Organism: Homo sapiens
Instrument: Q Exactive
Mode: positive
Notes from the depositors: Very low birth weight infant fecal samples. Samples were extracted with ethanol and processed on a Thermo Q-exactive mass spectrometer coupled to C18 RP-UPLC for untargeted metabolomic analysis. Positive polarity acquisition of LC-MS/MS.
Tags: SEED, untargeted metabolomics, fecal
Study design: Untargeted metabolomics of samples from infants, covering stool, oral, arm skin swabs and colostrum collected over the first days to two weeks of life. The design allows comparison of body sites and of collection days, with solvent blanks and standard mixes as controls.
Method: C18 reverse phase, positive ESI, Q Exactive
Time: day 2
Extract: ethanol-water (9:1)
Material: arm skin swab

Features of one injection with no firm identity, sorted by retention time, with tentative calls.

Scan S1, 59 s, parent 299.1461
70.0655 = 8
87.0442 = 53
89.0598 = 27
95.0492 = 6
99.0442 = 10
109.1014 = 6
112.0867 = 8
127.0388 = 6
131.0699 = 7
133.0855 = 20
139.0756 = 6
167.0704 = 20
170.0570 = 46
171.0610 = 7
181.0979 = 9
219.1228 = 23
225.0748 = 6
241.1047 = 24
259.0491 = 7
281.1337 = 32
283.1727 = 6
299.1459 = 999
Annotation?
Low-mass fragments fit 109.1014 C8H13+, 89.0598 C4H9O2+, 87.0442 C4H7O2+, 70.0655 C4H8N+. Commonly read as 89.0598 (polyethylene glycol unit), 70.0655 (proline immonium), though other structures fit. Formula: undetermined. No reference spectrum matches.

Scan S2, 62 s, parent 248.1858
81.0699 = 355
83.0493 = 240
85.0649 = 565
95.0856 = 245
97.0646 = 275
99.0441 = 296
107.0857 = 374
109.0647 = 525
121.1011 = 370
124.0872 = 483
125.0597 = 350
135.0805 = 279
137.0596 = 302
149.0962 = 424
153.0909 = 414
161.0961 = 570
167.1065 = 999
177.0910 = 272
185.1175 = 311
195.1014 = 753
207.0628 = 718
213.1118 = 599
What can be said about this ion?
Ion C12H26NO4+, likely [M+NH4]+ of C12H22O4; structure open.
Peak formulas, by exact mass: 81.0699 = C6H9+ (C6H17NO4 lost); 83.0493 = C5H7O+ (C7H19NO3 lost); 85.0649 = C5H9O+ (C7H17NO3 lost); 95.0856 = C7H11+ (C5H15NO4 lost); 97.0646 = C6H9O+ (C6H17NO3 lost); 99.0441 = C5H7O2+ (C7H19NO2 lost); 107.0857 = C8H11+ (C4H15NO4 lost); 109.0647 = C7H9O+ (C5H17NO3 lost); 121.1011 = C9H13+ (C3H13NO4 lost); 125.0597 = C7H9O2+ (C5H17NO2 lost); 135.0805 = C9H11O+ (C3H15NO3 lost); 149.0962 = C10H13O+ (C2H13NO3 lost); 153.0909 = C9H13O2+ (C3H13NO2 lost); 167.1065 = C10H15O2+ (C2H11NO2 lost); 185.1175 = C10H17O3+ (C2H9NO lost)

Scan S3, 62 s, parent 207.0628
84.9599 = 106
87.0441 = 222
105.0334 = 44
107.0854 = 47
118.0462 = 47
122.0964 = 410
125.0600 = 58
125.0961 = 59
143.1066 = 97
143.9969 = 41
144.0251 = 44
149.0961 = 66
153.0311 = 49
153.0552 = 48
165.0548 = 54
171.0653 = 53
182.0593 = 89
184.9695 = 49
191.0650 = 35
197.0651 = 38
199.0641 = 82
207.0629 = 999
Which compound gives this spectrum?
Composition C9H12NaO4+; not identified further. This ion alone may not settle the call.

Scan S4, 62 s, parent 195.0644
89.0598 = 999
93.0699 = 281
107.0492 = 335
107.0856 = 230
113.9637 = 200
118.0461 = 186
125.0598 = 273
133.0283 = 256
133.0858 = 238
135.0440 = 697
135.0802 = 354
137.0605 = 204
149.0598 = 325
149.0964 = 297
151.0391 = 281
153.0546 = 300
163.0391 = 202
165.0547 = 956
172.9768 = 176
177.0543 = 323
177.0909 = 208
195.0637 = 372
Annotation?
Composition C10H11O4+; not identified further.
Peak formulas, by exact mass: 93.0699 = C7H9+ (C3H2O4 lost); 107.0492 = C7H7O+ (C3H4O3 lost); 107.0856 = C8H11+ (C2O4 lost); 125.0598 = C7H9O2+ (C3H2O2 lost); 133.0283 = C8H5O2+ (C2H6O2 lost); 135.0440 = C8H7O2+ (C2H4O2 lost); 137.0605 = C8H9O2+ (C2H2O2 lost); 149.0598 = C9H9O2+ (CH2O2 lost); 151.0391 = C8H7O3+ (C2H4O lost); 153.0546 = C8H9O3+ (C2H2O lost); 163.0391 = C9H7O3+ (CH4O lost); 165.0547 = C9H9O3+ (CH2O lost); 177.0543 = C10H9O3+ (H2O lost); 195.0637 = C10H11O4+ (precursor)

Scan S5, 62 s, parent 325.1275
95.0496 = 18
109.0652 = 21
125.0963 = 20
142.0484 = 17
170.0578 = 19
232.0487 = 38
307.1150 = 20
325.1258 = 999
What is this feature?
Tentative composition C14H22NaO7+. A better scan would help confirm this.
Peak formulas, by exact mass: 95.0496 = C6H7O+; 109.0652 = C7H9O+; 170.0578 = C8H10O4+•; 307.1150 = C14H20NaO6+ (H2O lost); 325.1258 = C14H22NaO7+ (precursor)

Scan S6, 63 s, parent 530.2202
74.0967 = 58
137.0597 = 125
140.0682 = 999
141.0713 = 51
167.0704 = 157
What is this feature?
Tentative composition C24H36NO12+. This ion alone may not settle the call. Much of the strong signal is not assigned to this ion.

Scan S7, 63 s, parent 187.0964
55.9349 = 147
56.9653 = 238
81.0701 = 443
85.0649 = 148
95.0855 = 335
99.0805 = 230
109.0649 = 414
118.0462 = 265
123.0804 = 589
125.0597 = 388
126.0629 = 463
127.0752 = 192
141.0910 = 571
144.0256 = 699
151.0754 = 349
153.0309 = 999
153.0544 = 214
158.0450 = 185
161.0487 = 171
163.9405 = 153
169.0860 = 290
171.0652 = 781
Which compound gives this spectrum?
Ion C9H15O4+, likely [M+H]+ of C9H14O4; structure open.
Peak formulas, by exact mass: 81.0701 = C6H9+ (C3H6O4 lost); 85.0649 = C5H9O+ (C4H6O3 lost); 95.0855 = C7H11+ (C2H4O4 lost); 99.0805 = C6H11O+ (C3H4O3 lost); 109.0649 = C7H9O+ (C2H6O3 lost); 125.0597 = C7H9O2+ (C2H6O2 lost); 127.0752 = C7H11O2+ (C2H4O2 lost); 141.0910 = C8H13O2+ (CH2O2 lost); 151.0754 = C9H11O2+ (2 H2O lost); 153.0544 = C8H9O3+ (CH6O lost); 169.0860 = C9H13O3+ (H2O lost); 171.0652 = C8H11O4+ (CH4 lost)

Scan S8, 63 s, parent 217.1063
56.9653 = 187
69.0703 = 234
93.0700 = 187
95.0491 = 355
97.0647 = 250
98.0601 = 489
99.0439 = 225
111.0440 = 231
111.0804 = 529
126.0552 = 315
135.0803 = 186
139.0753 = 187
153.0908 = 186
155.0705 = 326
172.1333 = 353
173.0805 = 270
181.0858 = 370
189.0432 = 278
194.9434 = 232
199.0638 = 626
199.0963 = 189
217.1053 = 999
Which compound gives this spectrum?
Precursor loses H2O to 199.0963, 2 H2O to 181.0858, CH2O2 + H2O to 153.0908. Low-mass fragments fit 93.0700 C7H9+, 69.0703 C5H9+. Formula: undetermined. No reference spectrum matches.

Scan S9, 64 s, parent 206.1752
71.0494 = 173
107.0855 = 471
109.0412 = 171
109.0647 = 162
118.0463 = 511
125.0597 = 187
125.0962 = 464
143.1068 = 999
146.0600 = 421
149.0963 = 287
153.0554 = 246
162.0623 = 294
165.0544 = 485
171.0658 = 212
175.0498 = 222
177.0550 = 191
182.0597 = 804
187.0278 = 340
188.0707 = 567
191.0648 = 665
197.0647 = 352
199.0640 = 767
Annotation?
Ion C10H24NO3+, likely [M+NH4]+ of C10H20O3; structure open. Much of the strong signal is not assigned to this ion.

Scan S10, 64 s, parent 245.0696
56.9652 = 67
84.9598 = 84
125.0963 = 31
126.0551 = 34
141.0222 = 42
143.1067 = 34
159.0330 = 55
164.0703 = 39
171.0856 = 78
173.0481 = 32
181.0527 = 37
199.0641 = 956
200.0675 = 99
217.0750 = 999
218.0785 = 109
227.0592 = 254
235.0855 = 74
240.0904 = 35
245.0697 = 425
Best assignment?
Reads as metal adduct ion.

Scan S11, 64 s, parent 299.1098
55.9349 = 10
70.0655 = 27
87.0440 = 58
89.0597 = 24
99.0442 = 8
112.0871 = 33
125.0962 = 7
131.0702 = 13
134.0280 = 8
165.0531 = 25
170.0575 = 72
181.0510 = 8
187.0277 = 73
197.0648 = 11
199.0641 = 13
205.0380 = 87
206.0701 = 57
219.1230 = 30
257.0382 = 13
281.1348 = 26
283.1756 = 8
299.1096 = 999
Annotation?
Tentative composition C10H15N6O5+. This ion alone may not settle the call.

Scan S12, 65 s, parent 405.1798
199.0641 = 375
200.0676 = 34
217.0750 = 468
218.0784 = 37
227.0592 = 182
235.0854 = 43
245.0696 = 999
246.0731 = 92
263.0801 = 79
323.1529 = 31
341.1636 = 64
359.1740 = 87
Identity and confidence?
Ranked ion formulas (unconfirmed): C16H29N4O6S+, score 0.17. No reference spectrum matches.

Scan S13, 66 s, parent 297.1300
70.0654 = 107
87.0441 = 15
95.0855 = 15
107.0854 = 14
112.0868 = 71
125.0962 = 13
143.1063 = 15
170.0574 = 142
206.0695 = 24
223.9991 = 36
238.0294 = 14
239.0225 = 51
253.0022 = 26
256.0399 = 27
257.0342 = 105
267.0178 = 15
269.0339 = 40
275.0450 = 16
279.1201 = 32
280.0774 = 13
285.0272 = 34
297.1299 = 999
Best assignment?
Precursor loses H2O to 279.1201. Low-mass fragments fit 107.0854 C8H11+, 95.0855 C7H11+, 87.0441 C4H7O2+, 70.0654 C4H8N+. Commonly read as 70.0654 (proline immonium), though other structures fit. Formula: undetermined. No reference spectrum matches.

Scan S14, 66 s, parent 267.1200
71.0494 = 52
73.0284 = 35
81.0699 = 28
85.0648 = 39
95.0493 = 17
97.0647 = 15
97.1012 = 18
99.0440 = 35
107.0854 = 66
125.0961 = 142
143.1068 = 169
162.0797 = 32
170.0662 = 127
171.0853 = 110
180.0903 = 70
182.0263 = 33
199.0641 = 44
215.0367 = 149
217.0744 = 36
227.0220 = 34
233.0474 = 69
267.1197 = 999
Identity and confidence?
Ion C12H20NaO5+, likely [M+Na]+ of C12H20O5; structure open.

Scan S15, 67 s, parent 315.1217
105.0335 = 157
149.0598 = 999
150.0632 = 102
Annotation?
Likely Diethylene glycol dibenzoate, O=C(OCCOCCOC(=O)c1ccccc1)c1ccccc1 (C18H18O5, [M+H]+).
Structure candidates for C18H18O5 [M+H]+, most likely first: Diethylene glycol dibenzoate, O=C(OCCOCCOC(=O)c1ccccc1)c1ccccc1 (0.84); other (0.16)
Peak formulas, by exact mass: 105.0335 = C7H5O+ benzoyl; 149.0598 = C9H9O2+ (*CCOC(=O)c1ccccc1)

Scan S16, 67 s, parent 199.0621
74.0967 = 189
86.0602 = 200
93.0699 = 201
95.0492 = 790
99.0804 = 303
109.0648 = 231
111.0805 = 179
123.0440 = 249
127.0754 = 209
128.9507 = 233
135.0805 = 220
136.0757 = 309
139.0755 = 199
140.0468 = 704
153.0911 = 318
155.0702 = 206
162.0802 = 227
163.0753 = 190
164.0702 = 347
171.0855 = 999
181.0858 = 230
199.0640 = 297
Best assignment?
Low-mass fragments fit 93.0699 C7H9+, 86.0602 C4H8NO+. Formula: undetermined. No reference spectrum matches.

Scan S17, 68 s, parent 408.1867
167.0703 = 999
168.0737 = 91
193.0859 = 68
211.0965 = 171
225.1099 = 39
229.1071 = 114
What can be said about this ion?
[M+NH4]+ of C17H26O10; a weak lead is COc1cc(CC(O)CO)cc(OC)c1OC1OC(CO)C(O)C(O)C1O or something close to it.
Structure candidates for C17H26O10 [M+NH4]+, most likely first: COc1cc(CC(O)CO)cc(OC)c1OC1OC(CO)C(O)C(O)C1O (0.53); Todatriol glucoside, COc1cc(CC(O)COC2OC(CO)C(O)C(O)C2O)cc(O)c1OC (0.10); COc1cc(CC(O)COC2OC(CO)C(O)C(O)C2O)cc(OC)c1O (0.06); other (0.31)
Peak formulas, by exact mass: 167.0703 = C9H11O3+; 193.0859 = C11H13O3+; 211.0965 = C11H15O4+ (C6H15NO6 lost); 229.1071 = C11H17O5+ (C6H13NO5 lost)

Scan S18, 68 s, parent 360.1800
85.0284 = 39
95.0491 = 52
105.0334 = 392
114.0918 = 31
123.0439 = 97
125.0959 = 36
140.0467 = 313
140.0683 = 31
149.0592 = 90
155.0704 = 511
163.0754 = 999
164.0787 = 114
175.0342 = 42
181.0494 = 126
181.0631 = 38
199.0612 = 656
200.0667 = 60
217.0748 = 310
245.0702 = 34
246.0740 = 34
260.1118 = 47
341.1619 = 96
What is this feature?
Tentative composition C20H26NO5+.
Peak formulas, by exact mass: 95.0491 = C6H7O+; 105.0334 = C7H5O+; 123.0439 = C7H7O2+; 140.0467 = C7H8O3+•; 149.0592 = C9H9O2+; 155.0704 = C8H11O3+; 163.0754 = C10H11O2+ (C10H15NO3 lost); 181.0494 = C9H9O4+ (C11H17NO lost); 199.0612 = C9H11O5+ (C11H15N lost); 217.0748 = C12H11NO3+•

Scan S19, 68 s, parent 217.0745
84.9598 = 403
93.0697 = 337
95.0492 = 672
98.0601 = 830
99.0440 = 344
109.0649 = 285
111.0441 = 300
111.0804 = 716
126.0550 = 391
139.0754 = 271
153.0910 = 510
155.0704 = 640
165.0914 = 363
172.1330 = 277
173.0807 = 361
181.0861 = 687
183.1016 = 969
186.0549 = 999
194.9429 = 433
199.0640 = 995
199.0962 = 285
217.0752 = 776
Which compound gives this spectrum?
Precursor loses H2O to 199.0640. Low-mass fragments fit 93.0697 C7H9+. Formula: undetermined. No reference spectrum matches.

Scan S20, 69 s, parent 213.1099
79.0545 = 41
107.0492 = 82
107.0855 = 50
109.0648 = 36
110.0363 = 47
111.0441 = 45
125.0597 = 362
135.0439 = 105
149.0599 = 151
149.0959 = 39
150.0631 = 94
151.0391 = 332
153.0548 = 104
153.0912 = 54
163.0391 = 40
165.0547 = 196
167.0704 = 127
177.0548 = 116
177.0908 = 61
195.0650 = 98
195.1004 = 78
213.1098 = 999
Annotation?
Tentative composition C9H18NaO4+. The call may need more than this one scan.

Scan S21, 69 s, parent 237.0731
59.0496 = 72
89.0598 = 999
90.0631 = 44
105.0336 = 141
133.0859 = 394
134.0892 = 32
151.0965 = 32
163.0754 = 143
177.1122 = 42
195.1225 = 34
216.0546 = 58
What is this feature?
Tentative composition C10H14NaO5+.
Peak formulas, by exact mass: 59.0496 = C3H7O+ (C7H7NaO4 lost); 89.0598 = C4H9O2+ (C6H5NaO3 lost); 105.0336 = C7H5O+ (C3H9NaO4 lost); 133.0859 = C6H13O3+ (C4HNaO2 lost); 163.0754 = C10H11O2+ (H3NaO3 lost)

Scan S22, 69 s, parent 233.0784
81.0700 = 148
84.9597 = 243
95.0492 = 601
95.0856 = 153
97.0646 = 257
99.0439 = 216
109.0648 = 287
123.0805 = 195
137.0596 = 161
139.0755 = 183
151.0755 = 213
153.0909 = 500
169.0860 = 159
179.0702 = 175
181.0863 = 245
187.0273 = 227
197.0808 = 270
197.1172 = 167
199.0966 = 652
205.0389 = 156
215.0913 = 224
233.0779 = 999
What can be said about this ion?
Tentative composition C11H14NaO4+. A better scan would help confirm this.
Peak formulas, by exact mass: 81.0700 = C6H9+ (C5H5NaO4 lost); 95.0492 = C6H7O+ (C5H7NaO3 lost); 95.0856 = C7H11+ (C4H3NaO4 lost); 97.0646 = C6H9O+ (C5H5NaO3 lost); 99.0439 = C5H7O2+ (C6H7NaO2 lost); 109.0648 = C7H9O+ (C4H5NaO3 lost); 137.0596 = C8H9O2+ (C3H5NaO2 lost); 139.0755 = C8H11O2+ (C3H3NaO2 lost); 151.0755 = C9H11O2+ (C2H3NaO2 lost); 153.0909 = C9H13O2+ (C2HNaO2 lost); 169.0860 = C9H13O3+ (C2HNaO lost); 179.0702 = C10H11O3+ (CH3NaO lost); 181.0863 = C10H13O3+ (CHNaO lost); 197.0808 = C10H13O4+ (CHNa lost); 233.0779 = C11H14NaO4+ (precursor)
